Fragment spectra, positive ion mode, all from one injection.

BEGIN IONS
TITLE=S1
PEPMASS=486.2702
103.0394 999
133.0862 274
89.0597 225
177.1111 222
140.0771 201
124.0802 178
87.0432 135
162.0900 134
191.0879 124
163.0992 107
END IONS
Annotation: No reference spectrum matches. No formula scored well. Small ions: 133.0862 C6H13O3+, 103.0394 C4H7O3+, 89.0597 C4H9O2+, 87.0432 C4H7O2+. Possible markers: 133.0862 (polyethylene glycol unit), 89.0597 (polyethylene glycol unit). Elutes at 3.4 min.

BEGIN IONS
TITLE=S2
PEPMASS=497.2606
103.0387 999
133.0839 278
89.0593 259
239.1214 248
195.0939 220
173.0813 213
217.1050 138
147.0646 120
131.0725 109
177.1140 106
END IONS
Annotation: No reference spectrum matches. No formula scored well. Small ions: 103.0387 C4H7O3+, 89.0593 C4H9O2+. Possible markers: 89.0593 (polyethylene glycol unit). Elutes at 3.5 min.

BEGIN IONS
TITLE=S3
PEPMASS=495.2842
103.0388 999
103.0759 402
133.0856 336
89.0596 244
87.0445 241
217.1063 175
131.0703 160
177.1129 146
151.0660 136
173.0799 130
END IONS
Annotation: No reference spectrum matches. No formula scored well. Small ions: 131.0703 C6H11O3+, 103.0759 C5H11O2+, 103.0388 C4H7O3+, 89.0596 C4H9O2+, 87.0445 C4H7O2+. Possible markers: 89.0596 (polyethylene glycol unit). Elutes at 3.5 min.

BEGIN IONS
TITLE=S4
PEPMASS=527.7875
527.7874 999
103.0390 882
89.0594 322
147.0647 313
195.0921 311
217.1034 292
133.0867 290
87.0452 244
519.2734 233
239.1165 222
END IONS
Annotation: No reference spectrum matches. No formula scored well. Small ions: 133.0867 C6H13O3+, 103.0390 C4H7O3+, 89.0594 C4H9O2+. Possible markers: 133.0867 (polyethylene glycol unit), 89.0594 (polyethylene glycol unit). Elutes at 3.5 min.

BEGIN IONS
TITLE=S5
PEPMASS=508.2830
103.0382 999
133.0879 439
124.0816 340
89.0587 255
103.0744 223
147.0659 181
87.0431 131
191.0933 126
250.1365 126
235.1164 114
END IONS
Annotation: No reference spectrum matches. No formula scored well. Small ions: 103.0382 C4H7O3+, 89.0587 C4H9O2+, 87.0431 C4H7O2+. Possible markers: 89.0587 (polyethylene glycol unit). Elutes at 3.5 min.

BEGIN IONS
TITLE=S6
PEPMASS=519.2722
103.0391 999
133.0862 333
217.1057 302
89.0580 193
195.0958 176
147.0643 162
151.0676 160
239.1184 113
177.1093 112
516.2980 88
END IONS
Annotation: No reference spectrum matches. No formula scored well. Small ions: 133.0862 C6H13O3+, 103.0391 C4H7O3+. Possible markers: 133.0862 (polyethylene glycol unit). Elutes at 3.5 min.

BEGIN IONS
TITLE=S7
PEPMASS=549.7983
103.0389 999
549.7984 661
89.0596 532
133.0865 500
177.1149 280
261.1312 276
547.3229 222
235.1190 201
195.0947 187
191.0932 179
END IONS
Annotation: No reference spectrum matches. No formula scored well. Small ions: 133.0865 C6H13O3+, 103.0389 C4H7O3+, 89.0596 C4H9O2+. Possible markers: 133.0865 (polyethylene glycol unit), 89.0596 (polyethylene glycol unit). Elutes at 3.5 min.

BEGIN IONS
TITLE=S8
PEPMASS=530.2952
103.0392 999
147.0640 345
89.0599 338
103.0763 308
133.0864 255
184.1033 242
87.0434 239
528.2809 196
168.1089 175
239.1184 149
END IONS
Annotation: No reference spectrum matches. No formula scored well. Small ions: 133.0864 C6H13O3+, 103.0392 C4H7O3+, 89.0599 C4H9O2+, 87.0434 C4H7O2+. Possible markers: 133.0864 (polyethylene glycol unit), 89.0599 (polyethylene glycol unit). Elutes at 3.5 min.

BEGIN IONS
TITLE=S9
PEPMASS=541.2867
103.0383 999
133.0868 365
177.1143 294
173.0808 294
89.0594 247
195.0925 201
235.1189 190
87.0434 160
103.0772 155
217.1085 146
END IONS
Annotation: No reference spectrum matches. No formula scored well. Small ions: 103.0383 C4H7O3+, 89.0594 C4H9O2+, 87.0434 C4H7O2+. Possible markers: 89.0594 (polyethylene glycol unit). Elutes at 3.5 min.

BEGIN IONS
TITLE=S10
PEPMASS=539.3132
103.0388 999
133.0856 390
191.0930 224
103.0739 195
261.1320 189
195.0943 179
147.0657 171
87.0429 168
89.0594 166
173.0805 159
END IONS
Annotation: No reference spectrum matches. No formula scored well. Small ions: 103.0388 C4H7O3+, 89.0594 C4H9O2+. Possible markers: 89.0594 (polyethylene glycol unit). Elutes at 3.5 min.

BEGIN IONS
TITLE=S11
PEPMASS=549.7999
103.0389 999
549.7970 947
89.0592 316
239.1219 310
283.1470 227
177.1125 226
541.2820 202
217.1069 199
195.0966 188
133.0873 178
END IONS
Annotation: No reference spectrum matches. No formula scored well. Small ions: 103.0389 C4H7O3+, 89.0592 C4H9O2+. Possible markers: 89.0592 (polyethylene glycol unit). Elutes at 3.5 min.

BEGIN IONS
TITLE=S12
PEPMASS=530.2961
103.0381 999 C4H7O3+
89.0599 500 C4H9O2+
228.1311 278
87.0436 265 C4H7O2+
177.1131 234
221.1464 194
103.0763 185
133.0858 169 C6H13O3+
206.1196 147
481.2684 122 C25H39NO8+•
END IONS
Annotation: Tentative composition C26H44NO10+. Elutes at 3.5 min.

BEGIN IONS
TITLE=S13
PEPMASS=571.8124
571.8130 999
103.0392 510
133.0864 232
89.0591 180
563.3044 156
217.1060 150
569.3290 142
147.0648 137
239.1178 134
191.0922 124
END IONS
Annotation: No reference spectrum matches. No formula scored well. Small ions: 133.0864 C6H13O3+, 103.0392 C4H7O3+, 89.0591 C4H9O2+. Possible markers: 133.0864 (polyethylene glycol unit), 89.0591 (polyethylene glycol unit). Elutes at 3.6 min.

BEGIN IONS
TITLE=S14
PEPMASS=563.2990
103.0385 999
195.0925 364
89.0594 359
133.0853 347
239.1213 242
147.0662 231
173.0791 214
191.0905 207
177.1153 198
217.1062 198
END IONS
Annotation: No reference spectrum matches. No formula scored well. Small ions: 103.0385 C4H7O3+, 89.0594 C4H9O2+. Possible markers: 89.0594 (polyethylene glycol unit). Elutes at 3.6 min.

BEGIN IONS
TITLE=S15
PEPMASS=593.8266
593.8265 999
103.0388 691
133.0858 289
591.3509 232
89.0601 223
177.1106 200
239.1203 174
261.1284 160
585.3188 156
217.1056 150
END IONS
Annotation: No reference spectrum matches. No formula scored well. Small ions: 103.0388 C4H7O3+, 89.0601 C4H9O2+. Possible markers: 89.0601 (polyethylene glycol unit). Elutes at 3.6 min.

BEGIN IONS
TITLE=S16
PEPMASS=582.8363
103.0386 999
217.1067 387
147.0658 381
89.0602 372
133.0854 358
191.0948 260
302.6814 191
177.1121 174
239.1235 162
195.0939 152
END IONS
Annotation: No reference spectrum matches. No formula scored well. Small ions: 103.0386 C4H7O3+, 89.0602 C4H9O2+. Possible markers: 89.0602 (polyethylene glycol unit). Elutes at 3.6 min.

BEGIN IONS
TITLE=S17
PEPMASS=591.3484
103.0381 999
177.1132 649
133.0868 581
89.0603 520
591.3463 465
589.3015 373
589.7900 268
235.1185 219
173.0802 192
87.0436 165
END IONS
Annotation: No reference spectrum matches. No formula scored well. Small ions: 103.0381 C4H7O3+, 89.0603 C4H9O2+, 87.0436 C4H7O2+. Possible markers: 89.0603 (polyethylene glycol unit). Elutes at 3.6 min.

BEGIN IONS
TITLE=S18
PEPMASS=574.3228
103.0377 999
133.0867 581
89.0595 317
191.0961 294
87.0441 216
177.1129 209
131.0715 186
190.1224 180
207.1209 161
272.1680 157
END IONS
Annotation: Tentative composition C28H48NO11+. This spectrum alone may not be enough to confirm it. Elutes at 3.6 min.

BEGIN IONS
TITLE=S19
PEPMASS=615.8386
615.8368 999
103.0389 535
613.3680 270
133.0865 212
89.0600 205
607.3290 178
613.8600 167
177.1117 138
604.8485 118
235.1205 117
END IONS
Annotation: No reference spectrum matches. No formula scored well. Small ions: 133.0865 C6H13O3+, 103.0389 C4H7O3+, 89.0600 C4H9O2+. Possible markers: 133.0865 (polyethylene glycol unit), 89.0600 (polyethylene glycol unit). Elutes at 3.6 min.

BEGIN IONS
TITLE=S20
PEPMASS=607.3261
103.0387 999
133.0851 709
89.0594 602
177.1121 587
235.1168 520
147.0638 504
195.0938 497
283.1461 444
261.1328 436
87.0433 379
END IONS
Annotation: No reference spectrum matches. No formula scored well. Small ions: 103.0387 C4H7O3+, 89.0594 C4H9O2+, 87.0433 C4H7O2+. Possible markers: 89.0594 (polyethylene glycol unit). Elutes at 3.6 min.

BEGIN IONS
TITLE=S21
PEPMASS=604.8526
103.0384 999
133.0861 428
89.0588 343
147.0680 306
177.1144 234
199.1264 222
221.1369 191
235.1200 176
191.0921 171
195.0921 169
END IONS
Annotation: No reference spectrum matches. No formula scored well. Small ions: 133.0861 C6H13O3+, 103.0384 C4H7O3+, 89.0588 C4H9O2+. Possible markers: 133.0861 (polyethylene glycol unit), 89.0588 (polyethylene glycol unit). Elutes at 3.6 min.

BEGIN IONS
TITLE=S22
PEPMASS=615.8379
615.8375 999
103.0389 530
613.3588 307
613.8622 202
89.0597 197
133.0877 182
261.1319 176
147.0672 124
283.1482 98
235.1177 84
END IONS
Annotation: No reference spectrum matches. No formula scored well. Small ions: 103.0389 C4H7O3+, 89.0597 C4H9O2+. Possible markers: 89.0597 (polyethylene glycol unit). Elutes at 3.6 min.

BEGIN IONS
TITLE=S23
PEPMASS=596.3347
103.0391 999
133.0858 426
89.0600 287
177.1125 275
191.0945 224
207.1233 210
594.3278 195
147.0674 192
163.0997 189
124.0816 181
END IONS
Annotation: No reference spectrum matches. No formula scored well. Small ions: 103.0391 C4H7O3+, 89.0600 C4H9O2+. Possible markers: 89.0600 (polyethylene glycol unit). Elutes at 3.6 min.

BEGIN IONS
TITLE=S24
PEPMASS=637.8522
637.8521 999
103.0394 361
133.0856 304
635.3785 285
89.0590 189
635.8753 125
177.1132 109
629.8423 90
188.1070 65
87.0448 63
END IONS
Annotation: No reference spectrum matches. No formula scored well. Small ions: 103.0394 C4H7O3+, 89.0590 C4H9O2+, 87.0448 C4H7O2+. Possible markers: 89.0590 (polyethylene glycol unit). Elutes at 3.6 min.

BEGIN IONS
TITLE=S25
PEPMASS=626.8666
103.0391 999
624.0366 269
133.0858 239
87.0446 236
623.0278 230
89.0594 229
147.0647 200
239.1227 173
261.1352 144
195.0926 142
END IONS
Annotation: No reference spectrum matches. No formula scored well. Small ions: 103.0391 C4H7O3+, 89.0594 C4H9O2+, 87.0446 C4H7O2+. Possible markers: 89.0594 (polyethylene glycol unit). Elutes at 3.6 min.

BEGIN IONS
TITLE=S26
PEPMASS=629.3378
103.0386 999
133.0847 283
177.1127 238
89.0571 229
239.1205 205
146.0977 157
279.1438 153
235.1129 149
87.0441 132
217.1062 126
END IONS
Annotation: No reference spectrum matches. No formula scored well. Small ions: 103.0386 C4H7O3+, 87.0441 C4H7O2+. Elutes at 3.7 min.

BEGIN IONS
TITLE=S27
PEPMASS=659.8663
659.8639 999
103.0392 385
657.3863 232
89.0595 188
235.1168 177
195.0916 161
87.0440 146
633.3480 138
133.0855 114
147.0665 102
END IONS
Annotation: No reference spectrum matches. No formula scored well. Small ions: 103.0392 C4H7O3+, 89.0595 C4H9O2+, 87.0440 C4H7O2+. Possible markers: 89.0595 (polyethylene glycol unit). Elutes at 3.7 min.

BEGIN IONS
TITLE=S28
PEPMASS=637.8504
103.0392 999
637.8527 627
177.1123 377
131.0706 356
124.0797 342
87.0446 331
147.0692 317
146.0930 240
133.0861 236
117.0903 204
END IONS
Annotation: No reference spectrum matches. No formula scored well. Small ions: 133.0861 C6H13O3+, 131.0706 C6H11O3+, 103.0392 C4H7O3+, 87.0446 C4H7O2+. Possible markers: 133.0861 (polyethylene glycol unit). Elutes at 3.7 min.

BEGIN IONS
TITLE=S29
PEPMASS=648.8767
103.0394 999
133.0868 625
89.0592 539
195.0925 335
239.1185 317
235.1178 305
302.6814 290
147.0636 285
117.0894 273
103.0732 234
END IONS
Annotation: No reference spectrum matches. No formula scored well. Small ions: 103.0394 C4H7O3+, 89.0592 C4H9O2+. Possible markers: 89.0592 (polyethylene glycol unit). Elutes at 3.7 min.

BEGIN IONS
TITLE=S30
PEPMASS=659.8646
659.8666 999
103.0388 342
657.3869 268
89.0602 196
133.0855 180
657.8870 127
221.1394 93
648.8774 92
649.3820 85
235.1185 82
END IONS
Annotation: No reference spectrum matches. No formula scored well. Small ions: 103.0388 C4H7O3+, 89.0602 C4H9O2+. Possible markers: 89.0602 (polyethylene glycol unit). Elutes at 3.7 min.

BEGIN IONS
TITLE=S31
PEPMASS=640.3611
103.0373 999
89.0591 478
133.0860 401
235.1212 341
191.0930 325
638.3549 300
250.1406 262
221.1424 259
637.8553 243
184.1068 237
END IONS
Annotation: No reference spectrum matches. No formula scored well. Small ions: 133.0860 C6H13O3+, 89.0591 C4H9O2+. Possible markers: 133.0860 (polyethylene glycol unit), 89.0591 (polyethylene glycol unit). Elutes at 3.7 min.

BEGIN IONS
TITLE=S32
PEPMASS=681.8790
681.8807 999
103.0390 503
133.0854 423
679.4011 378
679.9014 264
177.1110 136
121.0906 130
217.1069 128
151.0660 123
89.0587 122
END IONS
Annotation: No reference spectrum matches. No formula scored well. Small ions: 103.0390 C4H7O3+, 89.0587 C4H9O2+. Possible markers: 89.0587 (polyethylene glycol unit). Elutes at 3.7 min.

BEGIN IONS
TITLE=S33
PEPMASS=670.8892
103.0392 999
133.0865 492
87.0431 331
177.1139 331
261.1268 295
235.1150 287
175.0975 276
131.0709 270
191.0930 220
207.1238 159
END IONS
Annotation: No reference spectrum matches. No formula scored well. Small ions: 133.0865 C6H13O3+, 131.0709 C6H11O3+, 103.0392 C4H7O3+, 87.0431 C4H7O2+. Possible markers: 133.0865 (polyethylene glycol unit). Elutes at 3.7 min.

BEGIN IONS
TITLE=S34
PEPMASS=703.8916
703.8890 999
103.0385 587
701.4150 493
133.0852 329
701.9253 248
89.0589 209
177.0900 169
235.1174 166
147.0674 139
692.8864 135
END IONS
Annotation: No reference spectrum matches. No formula scored well. Small ions: 103.0385 C4H7O3+, 89.0589 C4H9O2+. Possible markers: 89.0589 (polyethylene glycol unit). Elutes at 3.7 min.

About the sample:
Sample origin: Homo sapiens
MS platform: maXis impact HD
Preparation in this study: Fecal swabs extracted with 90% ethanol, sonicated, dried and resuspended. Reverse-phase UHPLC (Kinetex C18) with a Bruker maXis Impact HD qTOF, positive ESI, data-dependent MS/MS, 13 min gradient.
Material: stool (fecal swab)
Method: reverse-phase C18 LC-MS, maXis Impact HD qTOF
Extract: 90% ethanol-water
Study: American Gut Phase 1 - Metabolomics
Tags: human, stool, fecal, metabolome
Accession: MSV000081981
